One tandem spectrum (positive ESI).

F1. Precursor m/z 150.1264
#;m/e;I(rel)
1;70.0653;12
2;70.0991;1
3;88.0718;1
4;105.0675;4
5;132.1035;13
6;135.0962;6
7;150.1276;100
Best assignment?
Losses from the precursor: C2H7N to 105.0675. Low-mass fragments fit 70.0653 C4H8N+. Often a marker: 70.0653 (proline immonium); isomers are possible. RT 25.5 min.

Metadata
Acquired on: 6530A Q-TOF LC/MS
Preparation in this study: Standards analysed by LC-MS/MS on an Agilent 6530A Q-TOF with collision energies of 10, 20 and 30 eV.
This injection: run type: standard
Data set: Schizokinen and its analogues - MS2 - molecular networking
MassIVE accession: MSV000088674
